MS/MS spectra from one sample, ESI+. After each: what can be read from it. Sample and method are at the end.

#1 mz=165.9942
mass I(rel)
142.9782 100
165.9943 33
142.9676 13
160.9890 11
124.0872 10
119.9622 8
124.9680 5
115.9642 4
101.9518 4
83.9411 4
Likely inorganic or metal-containing ion. tR 862 s.

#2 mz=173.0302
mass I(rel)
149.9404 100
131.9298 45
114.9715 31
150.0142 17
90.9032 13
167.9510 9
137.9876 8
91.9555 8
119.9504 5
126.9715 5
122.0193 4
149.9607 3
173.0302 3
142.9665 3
Likely inorganic or metal-containing ion. tR 860 s.

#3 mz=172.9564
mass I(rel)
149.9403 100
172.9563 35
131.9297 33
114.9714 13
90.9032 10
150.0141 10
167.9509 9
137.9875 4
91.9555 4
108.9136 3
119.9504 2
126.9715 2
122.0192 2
Likely inorganic or metal-containing ion. tR 856 s.

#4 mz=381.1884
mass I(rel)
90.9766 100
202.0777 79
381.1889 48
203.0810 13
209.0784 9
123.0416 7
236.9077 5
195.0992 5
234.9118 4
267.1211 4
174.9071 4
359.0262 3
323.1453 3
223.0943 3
Best ion formula, uncertain: C18H30NaO7+. This scan alone may not settle the call. tR 851 s.

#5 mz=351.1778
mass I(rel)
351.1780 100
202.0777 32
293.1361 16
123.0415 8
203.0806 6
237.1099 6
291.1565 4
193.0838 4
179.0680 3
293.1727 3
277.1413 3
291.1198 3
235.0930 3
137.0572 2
Best ion formula, uncertain: C17H28NaO6+. tR 850 s.
Peak formulas, by exact mass: 351.1780: precursor | 293.1727: C15H26NaO4+ (loss of C2H2O2) | 293.1361: C14H22NaO5+ (loss of C3H6O) | 291.1565: C15H24NaO4+ (loss of C2H4O2) | 291.1198: C14H20NaO5+ (loss of C3H8O) | 277.1413: C14H22NaO4+ (loss of C3H6O2) | 237.1099: C11H18NaO4+ | 193.0838: C9H14NaO3+ | 179.0680: C8H12NaO3+ | 137.0572: C6H10NaO2+ | 123.0415: C5H8NaO2+

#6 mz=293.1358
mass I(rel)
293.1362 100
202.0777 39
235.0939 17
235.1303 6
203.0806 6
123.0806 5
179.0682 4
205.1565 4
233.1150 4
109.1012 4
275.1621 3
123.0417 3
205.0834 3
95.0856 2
Best ion formula, uncertain: C14H22NaO5+. The call may need more than this one scan. tR 848 s.

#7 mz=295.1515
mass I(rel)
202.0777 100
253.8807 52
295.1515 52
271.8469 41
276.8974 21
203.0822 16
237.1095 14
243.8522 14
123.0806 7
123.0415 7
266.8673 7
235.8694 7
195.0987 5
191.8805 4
Best ion formula, uncertain: C14H24NaO5+. The call may need more than this one scan. Much of the strong signal is not assigned to this ion. tR 853 s.

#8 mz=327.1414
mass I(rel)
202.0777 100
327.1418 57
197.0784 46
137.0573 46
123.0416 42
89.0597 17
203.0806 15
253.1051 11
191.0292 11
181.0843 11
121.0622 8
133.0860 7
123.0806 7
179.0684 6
Best ion formula, uncertain: C14H24NaO7+. tR 848 s.
Peak formulas, by exact mass: 327.1418: precursor | 253.1051: C11H18NaO5+ (loss of C3H6O2) | 197.0784: C8H14NaO4+ | 181.0843: C8H14NaO3+ | 179.0684: C8H12NaO3+ | 137.0573: C6H10NaO2+ | 133.0860: C6H13O3+ | 123.0416: C5H8NaO2+ | 121.0622: C6H10NaO+ | 89.0597: C4H9O2+

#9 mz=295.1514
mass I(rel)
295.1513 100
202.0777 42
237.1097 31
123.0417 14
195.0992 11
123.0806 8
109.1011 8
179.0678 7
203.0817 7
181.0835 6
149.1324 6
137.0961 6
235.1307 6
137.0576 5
Likely magnesium adduct ion: MgC16H24O2Na+. tR 847 s.

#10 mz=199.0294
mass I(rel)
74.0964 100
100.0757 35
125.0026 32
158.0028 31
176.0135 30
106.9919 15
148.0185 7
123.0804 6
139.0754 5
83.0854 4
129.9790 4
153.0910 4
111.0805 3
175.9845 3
Formula: undetermined. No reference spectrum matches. tR 861 s.

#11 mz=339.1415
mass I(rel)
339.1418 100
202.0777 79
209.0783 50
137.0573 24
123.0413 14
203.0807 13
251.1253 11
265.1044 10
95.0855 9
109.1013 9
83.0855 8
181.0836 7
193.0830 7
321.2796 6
Likely formula C15H24O7 ([M+Na]+, ion C15H24NaO7+). tR 849 s.
Peak formulas, by exact mass: 339.1418: precursor | 265.1044: C12H18NaO5+ (loss of C3H6O2) | 251.1253: C12H20NaO4+ (loss of C3H4O3) | 209.0783: C9H14NaO4+ | 193.0830: C9H14NaO3+ | 181.0836: C8H14NaO3+ | 137.0573: C6H10NaO2+ | 123.0413: C5H8NaO2+ | 109.1013: C8H13+ | 95.0855: C7H11+ | 83.0855: C6H11+

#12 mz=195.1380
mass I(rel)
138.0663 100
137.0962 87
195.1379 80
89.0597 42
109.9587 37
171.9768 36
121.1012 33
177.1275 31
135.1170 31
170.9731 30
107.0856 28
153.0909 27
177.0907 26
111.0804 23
Likely formula C12H18O2 ([M+H]+, ion C12H19O2+). tR 856 s.
Peak formulas, by exact mass: 195.1379: precursor | 177.1275: C12H17O+ (loss of H2O) | 153.0909: C9H13O2+ (loss of C3H6) | 137.0962: C9H13O+ (loss of C3H6O) | 135.1170: C10H15+ (loss of C2H4O2) | 121.1012: C9H13+ (loss of C3H6O2) | 111.0804: C7H11O+ (loss of C5H8O) | 107.0856: C8H11+ (loss of C4H8O2)

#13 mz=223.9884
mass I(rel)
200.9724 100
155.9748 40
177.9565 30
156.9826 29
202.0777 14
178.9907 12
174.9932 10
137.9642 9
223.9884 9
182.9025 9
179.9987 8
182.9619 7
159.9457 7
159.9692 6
Likely inorganic or metal-containing ion. tR 855 s.

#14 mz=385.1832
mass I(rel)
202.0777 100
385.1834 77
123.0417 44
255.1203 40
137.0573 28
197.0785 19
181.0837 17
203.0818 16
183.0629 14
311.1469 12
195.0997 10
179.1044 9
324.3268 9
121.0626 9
Best ion formula, uncertain: C17H30NaO8+. tR 848 s.
Peak formulas, by exact mass: 385.1834: precursor | 311.1469: C14H24NaO6+ (loss of C3H6O2) | 255.1203: C11H20NaO5+ | 197.0785: C8H14NaO4+ | 195.0997: C9H16NaO3+ | 183.0629: C7H12NaO4+ | 181.0837: C8H14NaO3+ | 179.1044: C9H16NaO2+ | 137.0573: C6H10NaO2+ | 123.0417: C5H8NaO2+ | 121.0626: C6H10NaO+

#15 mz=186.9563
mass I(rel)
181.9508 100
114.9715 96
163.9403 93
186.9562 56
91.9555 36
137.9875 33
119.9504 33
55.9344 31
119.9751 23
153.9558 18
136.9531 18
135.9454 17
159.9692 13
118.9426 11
Likely inorganic or metal-containing ion. tR 858 s.

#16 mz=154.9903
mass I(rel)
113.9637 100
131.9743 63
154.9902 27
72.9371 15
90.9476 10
Likely inorganic or metal-containing ion. tR 855 s.

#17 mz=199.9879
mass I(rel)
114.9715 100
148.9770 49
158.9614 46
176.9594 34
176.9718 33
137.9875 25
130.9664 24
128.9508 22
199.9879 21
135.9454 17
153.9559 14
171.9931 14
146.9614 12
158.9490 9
Likely inorganic or metal-containing ion. tR 854 s.

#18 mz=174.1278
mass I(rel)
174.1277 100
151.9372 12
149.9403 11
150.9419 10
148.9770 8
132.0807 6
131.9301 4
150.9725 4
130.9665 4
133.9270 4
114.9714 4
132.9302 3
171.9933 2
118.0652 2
Best ion formula, uncertain: C12H16N+. This scan alone may not settle the call. tR 859 s.

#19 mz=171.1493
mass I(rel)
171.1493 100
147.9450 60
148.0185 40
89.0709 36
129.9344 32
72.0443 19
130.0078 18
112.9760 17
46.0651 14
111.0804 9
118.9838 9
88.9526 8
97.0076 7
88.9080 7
Best ion formula, uncertain: C9H19N2O+. tR 855 s.

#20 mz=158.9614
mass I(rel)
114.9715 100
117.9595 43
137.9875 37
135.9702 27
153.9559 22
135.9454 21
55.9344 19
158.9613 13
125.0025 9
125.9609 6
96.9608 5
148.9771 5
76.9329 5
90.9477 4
Likely inorganic or metal-containing ion. tR 854 s.

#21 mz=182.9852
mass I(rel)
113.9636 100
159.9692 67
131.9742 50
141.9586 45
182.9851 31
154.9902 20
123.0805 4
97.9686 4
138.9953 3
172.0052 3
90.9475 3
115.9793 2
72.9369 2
Likely inorganic or metal-containing ion. tR 858 s.

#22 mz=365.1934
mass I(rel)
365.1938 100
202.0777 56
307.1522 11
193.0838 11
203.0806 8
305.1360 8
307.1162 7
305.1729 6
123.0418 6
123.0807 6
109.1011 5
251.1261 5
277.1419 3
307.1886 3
Best ion formula, uncertain: C18H30NaO6+. May be an in-source fragment. tR 848 s.

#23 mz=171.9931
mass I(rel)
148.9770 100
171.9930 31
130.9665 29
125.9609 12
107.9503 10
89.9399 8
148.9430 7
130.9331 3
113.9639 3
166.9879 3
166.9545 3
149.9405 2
Likely inorganic or metal-containing ion. tR 860 s.

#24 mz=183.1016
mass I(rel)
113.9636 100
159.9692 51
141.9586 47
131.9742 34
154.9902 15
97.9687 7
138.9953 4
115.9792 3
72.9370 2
Likely inorganic or metal-containing ion. tR 854 s.

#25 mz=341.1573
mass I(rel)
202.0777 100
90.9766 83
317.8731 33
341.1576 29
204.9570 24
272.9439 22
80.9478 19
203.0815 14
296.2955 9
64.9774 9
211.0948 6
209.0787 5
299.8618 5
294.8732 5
Best ion formula, uncertain: C15H26NaO7+. This scan alone may not settle the call. Much of the strong signal is not assigned to this ion. tR 851 s.

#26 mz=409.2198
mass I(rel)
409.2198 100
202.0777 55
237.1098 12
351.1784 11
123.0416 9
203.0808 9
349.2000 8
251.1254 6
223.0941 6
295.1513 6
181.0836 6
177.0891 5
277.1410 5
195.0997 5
Likely formula C20H34O7 ([M+Na]+, ion C20H34NaO7+). tR 849 s.
Peak formulas, by exact mass: 409.2198: precursor | 351.1784: C17H28NaO6+ (loss of C3H6O) | 349.2000: C20H29O5+ (loss of H5NaO2) | 295.1513: C14H24NaO5+ | 277.1410: C14H22NaO4+ | 251.1254: C12H20NaO4+ | 237.1098: C11H18NaO4+ | 223.0941: C10H16NaO4+ | 195.0997: C9H16NaO3+ | 181.0836: C8H14NaO3+ | 177.0891: C9H14NaO2+ | 123.0416: C5H8NaO2+

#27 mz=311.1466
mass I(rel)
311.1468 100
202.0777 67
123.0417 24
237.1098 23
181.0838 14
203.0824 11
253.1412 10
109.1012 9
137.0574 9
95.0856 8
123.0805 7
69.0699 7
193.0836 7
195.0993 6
Best ion formula, uncertain: C14H24NaO6+. tR 846 s.
Peak formulas, by exact mass: 311.1468: precursor | 253.1412: C12H22NaO4+ (loss of C2H2O2) | 237.1098: C11H18NaO4+ (loss of C3H6O2) | 195.0993: C9H16NaO3+ | 193.0836: C9H14NaO3+ | 181.0838: C8H14NaO3+ | 137.0574: C6H10NaO2+ | 123.0417: C5H8NaO2+ | 109.1012: C8H13+ | 95.0856: C7H11+ | 69.0699: C5H9+

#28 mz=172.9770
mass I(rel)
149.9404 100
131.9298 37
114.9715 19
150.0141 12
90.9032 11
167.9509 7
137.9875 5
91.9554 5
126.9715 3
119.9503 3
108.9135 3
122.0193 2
Likely inorganic or metal-containing ion. tR 858 s.

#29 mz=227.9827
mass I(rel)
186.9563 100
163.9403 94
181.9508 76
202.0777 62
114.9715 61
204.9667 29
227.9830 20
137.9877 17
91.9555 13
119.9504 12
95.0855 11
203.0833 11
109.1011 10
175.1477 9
Likely inorganic or metal-containing ion. tR 859 s.

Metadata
MS platform: Orbitrap Exploris 480
Study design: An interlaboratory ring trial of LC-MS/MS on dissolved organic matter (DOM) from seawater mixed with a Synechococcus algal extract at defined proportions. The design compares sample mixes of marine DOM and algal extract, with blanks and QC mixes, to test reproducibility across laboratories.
Run type: pooled QC
Method: Pos mode, MS2, Orbitrap Exploris 480, C18
Project: DOM Interlab Ring Trial LCMS - Lab 26
